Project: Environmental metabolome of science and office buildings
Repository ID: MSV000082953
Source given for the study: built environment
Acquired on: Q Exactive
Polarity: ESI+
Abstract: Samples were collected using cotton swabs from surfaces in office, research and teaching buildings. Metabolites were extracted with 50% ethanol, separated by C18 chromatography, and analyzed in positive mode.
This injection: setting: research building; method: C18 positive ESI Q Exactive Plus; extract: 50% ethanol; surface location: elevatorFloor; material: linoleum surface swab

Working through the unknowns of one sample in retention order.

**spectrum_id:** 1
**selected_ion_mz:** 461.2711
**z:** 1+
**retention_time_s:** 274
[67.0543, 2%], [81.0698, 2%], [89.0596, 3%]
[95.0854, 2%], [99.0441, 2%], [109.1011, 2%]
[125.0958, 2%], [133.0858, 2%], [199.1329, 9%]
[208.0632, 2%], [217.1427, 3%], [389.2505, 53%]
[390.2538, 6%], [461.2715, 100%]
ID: Ion C21H42NaO9+, likely [M+Na]+ of C21H42O9; structure open. A better scan would help confirm this. (p = 0.77).
Assigned peaks: 461.2715: C21H42NaO9+ precursor; 389.2505: C18H38NaO7+ (loss of C3H4O2); 217.1427: C11H21O4+; 199.1329: C11H19O3+; 89.0596: C4H9O2+; 81.0698: C6H9+
Possible structures for C21H42O9 [M+Na]+ (probability): CC(O)COC(C)COC(C)COC(C)COC(C)COC(C)COC(C)C(=O)O (in silico) 0.06; CC(O)COC(C)COC(C)COC(C)COC(C)COC(C)COCCC(=O)O 0.04; CC(=O)COC(C)COC(CO)COC(C)COC(C)COC(C)COC(C)CO (in silico) 0.04; something else 0.86

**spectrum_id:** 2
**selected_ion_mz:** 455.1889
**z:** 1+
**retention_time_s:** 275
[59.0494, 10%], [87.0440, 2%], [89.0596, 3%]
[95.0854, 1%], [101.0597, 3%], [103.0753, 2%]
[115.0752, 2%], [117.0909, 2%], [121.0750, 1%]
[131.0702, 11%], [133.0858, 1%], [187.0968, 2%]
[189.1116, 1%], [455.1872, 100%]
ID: [M+Na]+ of C20H32O10; best candidate, uncertain: 1,4,7,14,17,20-hexaoxacyclohexacosane-8,13,21,26-tetrone, O=C1CCCCC(=O)OCCOCCOC(=O)CCCCC(=O)OCCOCCO1. This ion alone may not settle the call. (p = 0.54).
Assigned peaks: 455.1872: C20H32NaO10+ precursor; 189.1116: C9H17O4+; 187.0968: C9H15O4+; 131.0702: C6H11O3+; 117.0909: C6H13O2+; 115.0752: C6H11O2+; 103.0753: C5H11O2+; 101.0597: C5H9O2+; 95.0854: C7H11+; 89.0596: C4H9O2+; 87.0440: C4H7O2+; 59.0494: C3H7O+

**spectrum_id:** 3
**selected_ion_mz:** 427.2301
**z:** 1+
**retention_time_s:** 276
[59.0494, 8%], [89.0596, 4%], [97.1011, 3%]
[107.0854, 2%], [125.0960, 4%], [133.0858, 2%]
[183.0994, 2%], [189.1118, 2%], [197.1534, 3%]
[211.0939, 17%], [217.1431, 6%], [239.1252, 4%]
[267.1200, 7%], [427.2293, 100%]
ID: Best ion formula, uncertain: C20H36NaO8+.
Assigned peaks: 427.2293: C20H36NaO8+ precursor; 267.1200: C12H20NaO5+; 239.1252: C11H20NaO4+; 217.1431: C11H21O4+; 211.0939: C9H16NaO4+; 197.1534: C12H21O2+; 189.1118: C9H17O4+; 183.0994: C8H16NaO3+; 125.0960: C8H13O+; 107.0854: C8H11+; 97.1011: C7H13+; 89.0596: C4H9O2+; 59.0494: C3H7O+

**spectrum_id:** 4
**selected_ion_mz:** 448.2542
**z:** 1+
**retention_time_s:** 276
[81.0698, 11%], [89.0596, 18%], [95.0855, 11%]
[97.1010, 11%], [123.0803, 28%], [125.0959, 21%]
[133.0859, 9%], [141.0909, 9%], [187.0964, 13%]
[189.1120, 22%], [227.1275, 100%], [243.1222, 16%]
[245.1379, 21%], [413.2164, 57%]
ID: Best ion formula, uncertain: C21H38NO9+.
Assigned peaks: 413.2164: C21H33O8+ (loss of H2O + NH3); 245.1379: C12H21O5+; 243.1222: C12H19O5+; 227.1275: C12H19O4+; 189.1120: C9H17O4+; 187.0964: C9H15O4+; 141.0909: C8H13O2+; 125.0959: C8H13O+; 123.0803: C8H11O+; 97.1010: C7H13+; 95.0855: C7H11+; 89.0596: C4H9O2+; 81.0698: C6H9+

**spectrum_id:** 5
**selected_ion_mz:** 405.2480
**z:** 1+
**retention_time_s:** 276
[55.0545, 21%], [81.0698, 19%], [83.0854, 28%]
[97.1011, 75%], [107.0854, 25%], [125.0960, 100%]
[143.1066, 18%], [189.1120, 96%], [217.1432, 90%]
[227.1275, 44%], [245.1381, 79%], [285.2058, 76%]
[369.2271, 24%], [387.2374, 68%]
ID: Best ion formula, uncertain: C20H37O8+.
Assigned peaks: 387.2374: C20H35O7+ (loss of H2O); 369.2271: C20H33O6+ (loss of 2 H2O); 285.2058: C16H29O4+; 245.1381: C12H21O5+; 227.1275: C12H19O4+; 217.1432: C11H21O4+; 189.1120: C9H17O4+; 143.1066: C8H15O2+; 125.0960: C8H13O+; 107.0854: C8H11+; 97.1011: C7H13+; 83.0854: C6H11+; 81.0698: C6H9+; 55.0545: C4H7+

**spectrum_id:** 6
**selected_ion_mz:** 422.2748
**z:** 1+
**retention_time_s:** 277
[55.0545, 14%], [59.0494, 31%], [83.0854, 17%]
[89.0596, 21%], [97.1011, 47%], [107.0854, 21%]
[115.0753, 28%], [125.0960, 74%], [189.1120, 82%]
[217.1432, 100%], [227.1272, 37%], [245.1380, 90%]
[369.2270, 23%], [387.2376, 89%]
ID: Best ion formula, uncertain: C20H40NO8+.
Assigned peaks: 387.2376: C20H35O7+ (loss of H2O + NH3); 369.2270: C20H33O6+ (loss of 2 H2O + NH3); 245.1380: C12H21O5+; 227.1272: C12H19O4+; 217.1432: C11H21O4+; 189.1120: C9H17O4+; 125.0960: C8H13O+; 115.0753: C6H11O2+; 107.0854: C8H11+; 97.1011: C7H13+; 89.0596: C4H9O2+; 83.0854: C6H11+; 59.0494: C3H7O+; 55.0545: C4H7+

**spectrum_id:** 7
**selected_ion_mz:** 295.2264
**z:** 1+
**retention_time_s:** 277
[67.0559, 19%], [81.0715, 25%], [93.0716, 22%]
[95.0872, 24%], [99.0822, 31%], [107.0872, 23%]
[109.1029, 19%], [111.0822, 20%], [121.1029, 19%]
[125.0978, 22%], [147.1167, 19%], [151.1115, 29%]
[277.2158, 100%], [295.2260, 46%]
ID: The ion is C18H31O3+. Some main peaks are unassigned, so the spectrum may be mixed.

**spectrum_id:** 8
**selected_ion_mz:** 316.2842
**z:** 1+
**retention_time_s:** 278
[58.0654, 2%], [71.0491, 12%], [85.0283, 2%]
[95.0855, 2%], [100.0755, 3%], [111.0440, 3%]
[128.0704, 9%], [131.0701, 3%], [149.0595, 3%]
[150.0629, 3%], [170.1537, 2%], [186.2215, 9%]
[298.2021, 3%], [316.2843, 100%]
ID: Best ion formula, uncertain: C18H38NO3+. A better scan would help confirm this. (p = 0.70).
Assigned peaks: 316.2843: C18H38NO3+ precursor; 186.2215: C12H28N+; 170.1537: C10H20NO+; 131.0701: C6H11O3+; 128.0704: C6H10NO2+; 111.0440: C6H7O2+; 100.0755: C5H10NO+; 95.0855: C7H11+; 85.0283: C4H5O2+; 71.0491: C4H7O+; 58.0654: C3H8N+

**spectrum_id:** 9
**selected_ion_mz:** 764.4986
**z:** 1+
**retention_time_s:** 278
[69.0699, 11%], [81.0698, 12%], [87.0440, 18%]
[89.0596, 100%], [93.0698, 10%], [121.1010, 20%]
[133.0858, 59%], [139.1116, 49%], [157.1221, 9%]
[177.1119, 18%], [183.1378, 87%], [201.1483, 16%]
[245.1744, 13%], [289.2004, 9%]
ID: Ion C35H74NO16+, likely [M+NH4]+ of C35H70O16; structure open. (p = 0.79).
Assigned peaks: 289.2004: C15H29O5+; 245.1744: C13H25O4+; 201.1483: C11H21O3+; 183.1378: C11H19O2+; 177.1119: C8H17O4+; 157.1221: C9H17O2+; 139.1116: C9H15O+; 121.1010: C9H13+; 93.0698: C7H9+; 89.0596: C4H9O2+; 87.0440: C4H7O2+; 81.0698: C6H9+; 69.0699: C5H9+

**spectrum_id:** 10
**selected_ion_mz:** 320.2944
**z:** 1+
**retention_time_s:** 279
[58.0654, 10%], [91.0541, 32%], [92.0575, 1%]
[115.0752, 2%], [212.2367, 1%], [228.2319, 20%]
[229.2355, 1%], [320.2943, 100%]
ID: Ion C21H38NO+, likely [M]+ of C21H38NO; structure open. (p = 0.95).
Assigned peaks: 320.2943: C21H38NO+ precursor; 228.2319: C14H30NO+ (loss of C7H8); 91.0541: C7H7+; 58.0654: C3H8N+
Possible structures for C21H38NO [M]+ (probability): benzyl-(12-hydroxydodecyl)-dimethylazanium, C[N+](C)(CCCCCCCCCCCCO)Cc1ccccc1 0.30; benzyl-(2-hydroxydodecyl)-dimethylazanium, CCCCCCCCCCC(O)C[N+](C)(C)Cc1ccccc1 0.12; benzyl-(11-hydroxydodecyl)-dimethylazanium, CC(O)CCCCCCCCCC[N+](C)(C)Cc1ccccc1 0.10; something else 0.48

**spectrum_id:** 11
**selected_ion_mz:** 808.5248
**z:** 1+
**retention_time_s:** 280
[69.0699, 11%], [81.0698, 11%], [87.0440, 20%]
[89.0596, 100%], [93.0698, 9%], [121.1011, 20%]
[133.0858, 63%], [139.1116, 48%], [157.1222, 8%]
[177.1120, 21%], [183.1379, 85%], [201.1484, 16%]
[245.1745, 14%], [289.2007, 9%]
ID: Ion C37H78NO17+, likely [M+NH4]+ of C37H74O17; structure open. (p = 0.78).
Assigned peaks: 289.2007: C15H29O5+; 245.1745: C13H25O4+; 201.1484: C11H21O3+; 183.1379: C11H19O2+; 177.1120: C8H17O4+; 157.1222: C9H17O2+; 139.1116: C9H15O+; 121.1011: C9H13+; 93.0698: C7H9+; 89.0596: C4H9O2+; 87.0440: C4H7O2+; 81.0698: C6H9+; 69.0699: C5H9+

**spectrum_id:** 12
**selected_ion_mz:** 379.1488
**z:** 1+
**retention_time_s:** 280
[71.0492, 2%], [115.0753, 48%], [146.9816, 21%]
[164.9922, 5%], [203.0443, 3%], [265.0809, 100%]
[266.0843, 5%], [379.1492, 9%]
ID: Ion C14H29NaO8P+, likely [M+Na]+ of C14H29O8P; structure open. (p = 0.77).
Assigned peaks: 379.1492: C14H29NaO8P+ precursor; 265.0809: C8H19NaO6P+; 164.9922: C2H7NaO5P+; 146.9816: C2H5NaO4P+; 115.0753: C6H11O2+

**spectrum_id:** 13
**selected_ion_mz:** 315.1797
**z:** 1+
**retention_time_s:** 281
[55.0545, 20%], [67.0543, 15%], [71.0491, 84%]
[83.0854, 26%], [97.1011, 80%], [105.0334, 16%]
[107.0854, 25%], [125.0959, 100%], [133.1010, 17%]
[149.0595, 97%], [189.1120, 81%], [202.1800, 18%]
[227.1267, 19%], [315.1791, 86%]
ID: Best ion formula, uncertain: C16H27O6+. (p = 0.77).
Assigned peaks: 315.1791: C16H27O6+ precursor; 227.1267: C12H19O4+ (loss of C4H8O2); 189.1120: C9H17O4+; 149.0595: C9H9O2+; 125.0959: C8H13O+; 107.0854: C8H11+; 105.0334: C7H5O+; 97.1011: C7H13+; 83.0854: C6H11+; 71.0491: C4H7O+; 67.0543: C5H7+; 55.0545: C4H7+

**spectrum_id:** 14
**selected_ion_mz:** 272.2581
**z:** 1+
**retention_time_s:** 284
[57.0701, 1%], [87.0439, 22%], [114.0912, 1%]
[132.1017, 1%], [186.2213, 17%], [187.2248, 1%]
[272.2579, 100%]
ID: Likely 3-carboxypropyl-decyl-dimethylazanium, CCCCCCCCCC[N+](C)(C)CCCC(=O)O or a close isomer (C16H34NO2, [M]+). (p = 0.76).
Assigned peaks: 272.2579: C16H34NO2+ precursor; 186.2213: C12H28N+ (loss of C4H6O2); 132.1017: C6H14NO2+; 87.0439: C4H7O2+
Possible structures for C16H34NO2 [M]+ (probability): 3-carboxypropyl-decyl-dimethylazanium, CCCCCCCCCC[N+](C)(C)CCCC(=O)O 0.76; something else 0.24

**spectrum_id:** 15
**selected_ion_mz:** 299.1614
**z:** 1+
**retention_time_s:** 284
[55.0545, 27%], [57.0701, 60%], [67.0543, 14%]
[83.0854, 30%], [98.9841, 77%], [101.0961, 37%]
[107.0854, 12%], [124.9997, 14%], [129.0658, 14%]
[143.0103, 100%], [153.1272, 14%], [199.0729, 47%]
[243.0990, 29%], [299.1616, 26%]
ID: Likely Bis(2-butoxyethyl) hydrogen phosphate, CCCCOCCOP(=O)(O)OCCOCCCC or a close isomer (C12H27O6P, [M+H]+). (p = 0.77).
Assigned peaks: 299.1616: C12H28O6P+ precursor; 243.0990: C8H20O6P+ (loss of C4H8); 199.0729: C6H16O5P+; 153.1272: C10H17O+; 143.0103: C2H8O5P+; 124.9997: C2H6O4P+; 107.0854: C8H11+; 101.0961: C6H13O+; 98.9841: H4O4P+; 83.0854: C6H11+; 67.0543: C5H7+; 57.0701: C4H9+; 55.0545: C4H7+
Possible structures for C12H27O6P [M+H]+ (probability): Bis(2-butoxyethyl) hydrogen phosphate, CCCCOCCOP(=O)(O)OCCOCCCC 0.41; something else 0.59

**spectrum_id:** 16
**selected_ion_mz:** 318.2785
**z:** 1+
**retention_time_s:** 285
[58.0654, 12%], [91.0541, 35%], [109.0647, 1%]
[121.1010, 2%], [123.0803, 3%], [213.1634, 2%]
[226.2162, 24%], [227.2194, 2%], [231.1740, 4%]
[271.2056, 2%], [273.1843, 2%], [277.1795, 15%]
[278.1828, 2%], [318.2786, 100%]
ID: Ion C21H36NO+, likely [M]+ of C21H36NO; structure open. (p = 0.89).
Assigned peaks: 318.2786: C21H36NO+ precursor; 231.1740: C16H23O+ (loss of C5H13N); 226.2162: C14H28NO+ (loss of C7H8); 123.0803: C8H11O+; 121.1010: C9H13+; 109.0647: C7H9O+; 91.0541: C7H7+; 58.0654: C3H8N+
Possible structures for C21H36NO [M]+ (probability): CC(=O)CCCCCCCCCC[N+](C)(C)Cc1ccccc1 (in silico) 0.23; something else 0.77

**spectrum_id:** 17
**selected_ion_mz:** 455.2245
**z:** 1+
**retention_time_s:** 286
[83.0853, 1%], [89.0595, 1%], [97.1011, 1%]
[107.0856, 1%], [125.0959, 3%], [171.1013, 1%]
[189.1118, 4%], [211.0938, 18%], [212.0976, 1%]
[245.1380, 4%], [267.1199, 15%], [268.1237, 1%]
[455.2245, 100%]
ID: Best ion formula, uncertain: C21H36NaO9+.
Assigned peaks: 455.2245: C21H36NaO9+ precursor; 267.1199: C12H20NaO5+; 245.1380: C12H21O5+; 211.0938: C9H16NaO4+; 189.1118: C9H17O4+; 171.1013: C9H15O3+; 125.0959: C8H13O+; 97.1011: C7H13+; 89.0595: C4H9O2+

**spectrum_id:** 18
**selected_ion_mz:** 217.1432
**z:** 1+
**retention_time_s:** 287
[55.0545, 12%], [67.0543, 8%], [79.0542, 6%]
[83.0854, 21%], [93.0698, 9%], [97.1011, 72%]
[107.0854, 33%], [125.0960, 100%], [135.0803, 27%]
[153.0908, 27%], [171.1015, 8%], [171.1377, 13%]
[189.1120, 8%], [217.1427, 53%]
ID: [M+H]+ of C11H20O4; best candidate, uncertain: azelaic acid monoethyl ester, CCOC(=O)CCCCCCCC(=O)O. (p = 0.55).
Assigned peaks: 217.1427: C11H21O4+ precursor; 189.1120: C9H17O4+ (loss of C2H4); 171.1377: C10H19O2+ (loss of CH2O2); 171.1015: C9H15O3+ (loss of C2H6O); 153.0908: C9H13O2+ (loss of C2H8O2); 135.0803: C9H11O+ (loss of C2H10O3); 125.0960: C8H13O+ (loss of C3H8O3); 107.0854: C8H11+; 97.1011: C7H13+; 93.0698: C7H9+; 83.0854: C6H11+; 79.0542: C6H7+; 67.0543: C5H7+; 55.0545: C4H7+
Possible structures for C11H20O4 [M+H]+ (probability): azelaic acid monoethyl ester, CCOC(=O)CCCCCCCC(=O)O 0.55; Undecanedioic acid, O=C(O)CCCCCCCCCC(=O)O 0.03; something else 0.42

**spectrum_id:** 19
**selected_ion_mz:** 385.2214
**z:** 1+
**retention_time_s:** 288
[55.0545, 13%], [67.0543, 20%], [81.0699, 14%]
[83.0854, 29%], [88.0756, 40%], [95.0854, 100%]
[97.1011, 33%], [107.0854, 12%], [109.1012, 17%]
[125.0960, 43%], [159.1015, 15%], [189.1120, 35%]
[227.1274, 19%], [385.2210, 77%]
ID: Best ion formula, uncertain: C20H33O7+. This ion alone may not settle the call. (p = 0.81).
Assigned peaks: 385.2210: C20H33O7+ precursor; 227.1274: C12H19O4+; 189.1120: C9H17O4+; 159.1015: C8H15O3+; 125.0960: C8H13O+; 109.1012: C8H13+; 107.0854: C8H11+; 97.1011: C7H13+; 95.0854: C7H11+; 83.0854: C6H11+; 81.0699: C6H9+; 67.0543: C5H7+; 55.0545: C4H7+

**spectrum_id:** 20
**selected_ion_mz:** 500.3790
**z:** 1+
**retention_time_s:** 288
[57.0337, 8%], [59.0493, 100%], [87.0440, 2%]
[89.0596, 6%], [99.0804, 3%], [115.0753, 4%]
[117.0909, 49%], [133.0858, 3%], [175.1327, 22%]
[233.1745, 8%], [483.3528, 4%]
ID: Likely PPG (8), CC(O)COC(C)COC(C)COC(C)COC(C)COC(C)COC(C)COC(C)CO (C24H50O9, [M+NH4]+). Class: Organooxygen compounds. (p = 0.72).
Assigned peaks: 483.3528: C24H51O9+ (loss of NH3); 233.1745: C12H25O4+; 175.1327: C9H19O3+; 117.0909: C6H13O2+; 115.0753: C6H11O2+; 89.0596: C4H9O2+; 59.0493: C3H7O+; 57.0337: C3H5O+
Possible structures for C24H50O9 [M+NH4]+ (probability): PPG (8), CC(O)COC(C)COC(C)COC(C)COC(C)COC(C)COC(C)COC(C)CO 0.72; CC(O)COC(C)COC(C)COC(C)COCC(C)OCC(C)OCC(C)OCC(C)O 0.06; something else 0.22

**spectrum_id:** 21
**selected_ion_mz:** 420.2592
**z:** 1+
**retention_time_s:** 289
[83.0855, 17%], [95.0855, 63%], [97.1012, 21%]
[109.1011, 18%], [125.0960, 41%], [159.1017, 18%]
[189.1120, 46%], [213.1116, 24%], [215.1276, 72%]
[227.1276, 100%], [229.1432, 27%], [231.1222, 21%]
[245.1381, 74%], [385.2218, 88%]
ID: Best ion formula, uncertain: C20H38NO8+.
Assigned peaks: 385.2218: C20H33O7+ (loss of H2O + NH3); 245.1381: C12H21O5+; 231.1222: C11H19O5+; 229.1432: C12H21O4+; 227.1276: C12H19O4+; 215.1276: C11H19O4+; 213.1116: C11H17O4+; 189.1120: C9H17O4+; 159.1017: C8H15O3+; 125.0960: C8H13O+; 109.1011: C8H13+; 97.1012: C7H13+; 95.0855: C7H11+; 83.0855: C6H11+

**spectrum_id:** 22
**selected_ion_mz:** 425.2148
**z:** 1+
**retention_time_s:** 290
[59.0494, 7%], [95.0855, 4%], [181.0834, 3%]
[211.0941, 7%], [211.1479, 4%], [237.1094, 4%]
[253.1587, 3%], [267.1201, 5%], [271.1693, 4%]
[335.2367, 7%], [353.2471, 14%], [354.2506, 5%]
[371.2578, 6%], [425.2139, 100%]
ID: Ion C20H34NaO8+, likely [M+Na]+ of C20H34O8; structure open. A better scan would help confirm this. (p = 0.81).
Assigned peaks: 425.2139: C20H34NaO8+ precursor; 271.1693: C18H23O2+; 267.1201: C12H20NaO5+; 253.1587: C18H21O+; 237.1094: C11H18NaO4+; 211.1479: C16H19+; 211.0941: C9H16NaO4+; 181.0834: C8H14NaO3+; 95.0855: C7H11+; 59.0494: C3H7O+

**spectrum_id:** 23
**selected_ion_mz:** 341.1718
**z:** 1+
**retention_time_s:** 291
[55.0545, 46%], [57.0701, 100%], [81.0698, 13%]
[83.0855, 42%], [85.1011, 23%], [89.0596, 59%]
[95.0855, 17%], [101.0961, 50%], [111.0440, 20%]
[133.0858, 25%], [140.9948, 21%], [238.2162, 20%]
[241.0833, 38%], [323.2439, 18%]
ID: Small ions: 111.0440 C6H7O2+, 101.0961 C6H13O+, 95.0855 C7H11+, 89.0596 C4H9O2+, 85.1011 C6H13+, 83.0855 C6H11+, 81.0698 C6H9+, 57.0701 C4H9+, 55.0545 C4H7+. Possible markers: 89.0596 (polyethylene glycol unit). Formula candidates: C14H30O7P+ 0.35. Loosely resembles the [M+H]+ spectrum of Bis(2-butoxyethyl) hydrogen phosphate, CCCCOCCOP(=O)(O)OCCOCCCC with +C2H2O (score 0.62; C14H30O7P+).

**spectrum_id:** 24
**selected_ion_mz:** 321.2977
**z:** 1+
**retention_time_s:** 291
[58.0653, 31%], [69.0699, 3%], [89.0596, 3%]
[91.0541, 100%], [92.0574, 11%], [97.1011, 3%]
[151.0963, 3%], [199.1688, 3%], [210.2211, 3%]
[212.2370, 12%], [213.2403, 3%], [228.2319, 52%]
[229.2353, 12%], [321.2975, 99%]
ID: Best ion formula, uncertain: C21H38NO+. What was isolated is the M+1 isotope of that ion. (p = 0.89)

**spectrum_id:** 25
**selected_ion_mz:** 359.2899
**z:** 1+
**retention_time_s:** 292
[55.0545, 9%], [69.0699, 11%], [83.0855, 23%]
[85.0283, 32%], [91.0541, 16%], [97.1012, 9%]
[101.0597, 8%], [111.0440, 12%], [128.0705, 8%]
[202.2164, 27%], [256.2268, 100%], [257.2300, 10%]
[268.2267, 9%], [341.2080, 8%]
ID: Ion C19H39N2O4+, likely [M+H]+ of C19H38N2O4; structure open. A better scan would help confirm this. (p = 0.86).
Assigned peaks: 268.2267: C16H30NO2+ (loss of C3H9NO2); 256.2268: C15H30NO2+; 202.2164: C12H28NO+; 128.0705: C6H10NO2+; 111.0440: C6H7O2+; 101.0597: C5H9O2+; 97.1012: C7H13+; 91.0541: C7H7+; 85.0283: C4H5O2+; 83.0855: C6H11+; 69.0699: C5H9+; 55.0545: C4H7+

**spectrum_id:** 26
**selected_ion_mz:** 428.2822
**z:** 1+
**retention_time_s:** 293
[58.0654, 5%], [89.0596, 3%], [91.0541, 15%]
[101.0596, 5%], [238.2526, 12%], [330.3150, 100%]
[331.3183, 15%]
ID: Formula candidates: C23H42NO4S+ 0.89. The first would be C23H41NO4S as [M+H]+. Under C23H42NO4S+: fragments: 330.3150 C23H40N+, 238.2526 C16H32N+, 101.0596 C5H9O2+, 91.0541 C7H7+, 58.0654 C3H8N+.

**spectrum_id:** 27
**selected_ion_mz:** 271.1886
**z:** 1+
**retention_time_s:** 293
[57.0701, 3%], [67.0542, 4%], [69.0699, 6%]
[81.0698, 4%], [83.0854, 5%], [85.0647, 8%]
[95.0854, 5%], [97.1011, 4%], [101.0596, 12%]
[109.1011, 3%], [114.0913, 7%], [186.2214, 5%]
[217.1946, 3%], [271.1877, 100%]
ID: Ion C13H28NaO4+, likely [M+Na]+ of C13H28O4; structure open. This ion alone may not settle the call. (p = 0.78).
Assigned peaks: 271.1877: C13H28NaO4+ precursor; 109.1011: C8H13+; 101.0596: C5H9O2+; 97.1011: C7H13+; 95.0854: C7H11+; 85.0647: C5H9O+; 83.0854: C6H11+; 81.0698: C6H9+; 69.0699: C5H9+; 67.0542: C5H7+; 57.0701: C4H9+

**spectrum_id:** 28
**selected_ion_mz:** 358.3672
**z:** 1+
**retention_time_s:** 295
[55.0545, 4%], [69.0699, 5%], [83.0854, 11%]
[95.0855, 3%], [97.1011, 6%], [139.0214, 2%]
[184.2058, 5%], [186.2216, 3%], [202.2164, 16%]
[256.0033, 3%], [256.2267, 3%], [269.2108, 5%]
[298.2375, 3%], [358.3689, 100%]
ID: Best ion formula, uncertain: C22H48NO2+. A better scan would help confirm this. (p = 0.71).
Assigned peaks: 358.3689: C22H48NO2+ precursor; 202.2164: C12H28NO+; 186.2216: C12H28N+; 184.2058: C12H26N+; 97.1011: C7H13+; 95.0855: C7H11+; 83.0854: C6H11+; 69.0699: C5H9+; 55.0545: C4H7+

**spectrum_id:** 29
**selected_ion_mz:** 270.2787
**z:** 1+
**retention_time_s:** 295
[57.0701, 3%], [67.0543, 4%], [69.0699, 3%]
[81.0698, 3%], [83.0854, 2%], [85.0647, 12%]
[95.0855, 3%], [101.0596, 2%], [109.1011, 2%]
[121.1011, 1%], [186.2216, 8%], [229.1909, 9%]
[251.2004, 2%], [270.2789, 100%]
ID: Best ion formula, uncertain: C17H36NO+. Possibly formed in the source. (p = 0.82).
Assigned peaks: 270.2789: C17H36NO+ precursor; 186.2216: C12H28N+ (loss of C5H8O); 121.1011: C9H13+; 109.1011: C8H13+; 95.0855: C7H11+; 85.0647: C5H9O+; 83.0854: C6H11+; 81.0698: C6H9+; 69.0699: C5H9+; 67.0543: C5H7+; 57.0701: C4H9+
